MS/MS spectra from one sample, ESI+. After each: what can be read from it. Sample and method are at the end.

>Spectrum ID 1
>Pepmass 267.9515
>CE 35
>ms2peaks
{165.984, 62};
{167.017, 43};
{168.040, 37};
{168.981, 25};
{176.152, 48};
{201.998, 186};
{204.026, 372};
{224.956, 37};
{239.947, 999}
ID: Likely inorganic or metal-containing ion. A better scan would help confirm this. Elutes at 4.4 min.

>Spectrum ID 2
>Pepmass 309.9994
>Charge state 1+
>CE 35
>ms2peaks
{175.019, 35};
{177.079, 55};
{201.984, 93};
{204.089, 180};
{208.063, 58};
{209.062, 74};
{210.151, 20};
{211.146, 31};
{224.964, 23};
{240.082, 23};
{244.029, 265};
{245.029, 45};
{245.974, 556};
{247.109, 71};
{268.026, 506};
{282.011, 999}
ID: Likely inorganic or metal-containing ion. A better scan would help confirm this. Elutes at 4.6 min.

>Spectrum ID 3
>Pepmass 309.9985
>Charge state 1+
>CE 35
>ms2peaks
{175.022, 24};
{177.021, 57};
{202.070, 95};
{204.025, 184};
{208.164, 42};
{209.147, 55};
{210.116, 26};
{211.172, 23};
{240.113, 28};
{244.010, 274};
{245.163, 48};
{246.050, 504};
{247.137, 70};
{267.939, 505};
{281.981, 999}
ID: Likely inorganic or metal-containing ion. A better scan would help confirm this. Elutes at 2.2 min.

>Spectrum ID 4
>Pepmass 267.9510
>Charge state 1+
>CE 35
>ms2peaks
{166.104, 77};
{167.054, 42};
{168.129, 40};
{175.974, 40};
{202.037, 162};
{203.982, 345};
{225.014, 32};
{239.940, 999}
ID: Likely inorganic or metal-containing ion. A better scan would help confirm this. Elutes at 5.3 min.

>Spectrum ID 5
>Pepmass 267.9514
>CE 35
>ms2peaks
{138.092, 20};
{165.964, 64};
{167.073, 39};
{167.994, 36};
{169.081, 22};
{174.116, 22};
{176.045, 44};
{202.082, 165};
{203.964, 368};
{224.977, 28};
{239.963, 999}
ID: Likely inorganic or metal-containing ion. A better scan would help confirm this. Elutes at 0.8 min.

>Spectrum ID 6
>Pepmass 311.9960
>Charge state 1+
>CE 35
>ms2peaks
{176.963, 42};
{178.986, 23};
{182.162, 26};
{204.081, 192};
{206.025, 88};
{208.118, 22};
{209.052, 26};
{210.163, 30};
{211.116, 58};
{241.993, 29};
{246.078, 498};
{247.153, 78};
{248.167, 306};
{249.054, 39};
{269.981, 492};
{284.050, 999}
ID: Likely inorganic or metal-containing ion. A better scan would help confirm this. Elutes at 0.5 min.

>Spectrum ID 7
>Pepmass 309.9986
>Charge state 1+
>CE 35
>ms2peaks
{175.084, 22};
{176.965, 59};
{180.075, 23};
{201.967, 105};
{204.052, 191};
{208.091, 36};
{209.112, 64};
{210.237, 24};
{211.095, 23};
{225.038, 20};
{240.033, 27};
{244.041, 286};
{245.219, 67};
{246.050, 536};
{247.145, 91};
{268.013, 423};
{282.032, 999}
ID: Likely inorganic or metal-containing ion. A better scan would help confirm this. Elutes at 5.8 min.

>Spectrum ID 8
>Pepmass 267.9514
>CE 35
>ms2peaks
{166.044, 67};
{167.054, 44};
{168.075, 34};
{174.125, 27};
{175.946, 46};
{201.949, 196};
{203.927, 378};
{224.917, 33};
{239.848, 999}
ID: Likely inorganic or metal-containing ion. Elutes at 3.9 min.

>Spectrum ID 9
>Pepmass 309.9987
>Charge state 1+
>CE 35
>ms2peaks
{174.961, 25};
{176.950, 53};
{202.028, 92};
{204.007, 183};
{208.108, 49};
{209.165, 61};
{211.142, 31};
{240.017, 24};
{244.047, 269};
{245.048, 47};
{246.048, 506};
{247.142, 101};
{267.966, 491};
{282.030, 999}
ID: Likely inorganic or metal-containing ion. A better scan would help confirm this. Elutes at 0.5 min.

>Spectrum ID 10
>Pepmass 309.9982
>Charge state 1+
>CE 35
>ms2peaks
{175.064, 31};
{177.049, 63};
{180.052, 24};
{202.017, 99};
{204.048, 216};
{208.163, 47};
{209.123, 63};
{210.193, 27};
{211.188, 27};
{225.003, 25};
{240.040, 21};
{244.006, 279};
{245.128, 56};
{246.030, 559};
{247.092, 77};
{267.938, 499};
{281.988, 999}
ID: Likely inorganic or metal-containing ion. Elutes at 3.6 min.

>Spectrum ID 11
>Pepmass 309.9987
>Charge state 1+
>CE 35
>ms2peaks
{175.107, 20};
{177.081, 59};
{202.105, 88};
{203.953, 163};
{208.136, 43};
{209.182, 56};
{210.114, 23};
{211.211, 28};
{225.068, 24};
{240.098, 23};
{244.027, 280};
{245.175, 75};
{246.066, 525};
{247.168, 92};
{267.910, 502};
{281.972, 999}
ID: Likely inorganic or metal-containing ion. Elutes at 1.3 min.

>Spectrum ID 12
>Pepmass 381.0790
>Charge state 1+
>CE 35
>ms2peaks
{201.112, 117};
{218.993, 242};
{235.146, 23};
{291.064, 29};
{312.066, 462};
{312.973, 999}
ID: Likely inorganic or metal-containing ion. A better scan would help confirm this. Elutes at 6.4 min.

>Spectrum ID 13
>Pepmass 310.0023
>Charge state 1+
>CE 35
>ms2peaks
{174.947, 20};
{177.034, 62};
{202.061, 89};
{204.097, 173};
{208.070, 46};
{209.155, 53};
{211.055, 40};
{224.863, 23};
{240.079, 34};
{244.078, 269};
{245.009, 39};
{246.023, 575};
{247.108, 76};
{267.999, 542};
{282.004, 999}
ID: Likely inorganic or metal-containing ion. A better scan would help confirm this. Elutes at 6.1 min.

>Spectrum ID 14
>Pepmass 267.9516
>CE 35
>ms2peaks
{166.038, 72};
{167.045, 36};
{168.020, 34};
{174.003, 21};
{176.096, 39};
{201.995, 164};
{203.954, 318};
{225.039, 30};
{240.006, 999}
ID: Likely inorganic or metal-containing ion. A better scan would help confirm this. Elutes at 3.0 min.

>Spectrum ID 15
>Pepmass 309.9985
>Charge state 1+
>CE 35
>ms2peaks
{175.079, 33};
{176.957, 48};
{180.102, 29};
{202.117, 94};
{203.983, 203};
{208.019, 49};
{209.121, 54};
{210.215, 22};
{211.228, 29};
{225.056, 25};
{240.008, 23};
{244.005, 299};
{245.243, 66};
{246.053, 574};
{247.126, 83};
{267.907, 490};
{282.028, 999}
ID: Likely inorganic or metal-containing ion. A better scan would help confirm this. Elutes at 3.0 min.

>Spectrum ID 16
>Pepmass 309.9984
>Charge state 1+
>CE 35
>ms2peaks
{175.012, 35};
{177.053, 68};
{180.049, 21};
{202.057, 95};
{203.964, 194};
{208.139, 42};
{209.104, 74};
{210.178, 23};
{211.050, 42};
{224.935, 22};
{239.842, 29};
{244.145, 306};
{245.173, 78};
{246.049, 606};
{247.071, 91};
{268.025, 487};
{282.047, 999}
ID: Likely inorganic or metal-containing ion. A better scan would help confirm this. Elutes at 1.7 min.

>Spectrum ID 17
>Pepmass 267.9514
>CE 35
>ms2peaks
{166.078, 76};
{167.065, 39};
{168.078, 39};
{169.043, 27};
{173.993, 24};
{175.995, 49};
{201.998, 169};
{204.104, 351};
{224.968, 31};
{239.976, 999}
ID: Likely inorganic or metal-containing ion. A better scan would help confirm this. Elutes at 5.9 min.

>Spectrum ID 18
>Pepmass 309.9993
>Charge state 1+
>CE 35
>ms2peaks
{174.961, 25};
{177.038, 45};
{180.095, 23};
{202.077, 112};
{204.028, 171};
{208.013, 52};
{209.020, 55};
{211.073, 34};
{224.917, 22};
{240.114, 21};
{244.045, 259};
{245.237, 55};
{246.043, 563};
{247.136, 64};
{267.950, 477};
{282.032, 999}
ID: Likely inorganic or metal-containing ion. A better scan would help confirm this. Elutes at 5.4 min.

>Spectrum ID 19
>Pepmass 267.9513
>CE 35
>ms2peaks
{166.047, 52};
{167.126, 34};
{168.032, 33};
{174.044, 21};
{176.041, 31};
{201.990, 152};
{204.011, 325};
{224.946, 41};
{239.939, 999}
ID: Likely inorganic or metal-containing ion. A better scan would help confirm this. Elutes at 2.2 min.

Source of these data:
Organisms in the study include: Solanum lycopersicum, Solanum peruvianum, Solanum pennellii, Solanum galapagense
Instrument: LTQ-FT (Thermo Fisher Scientific)
This injection: organism: Solanum pimpinellifolium; tissue: fruit; cultivar: LA1589
Project: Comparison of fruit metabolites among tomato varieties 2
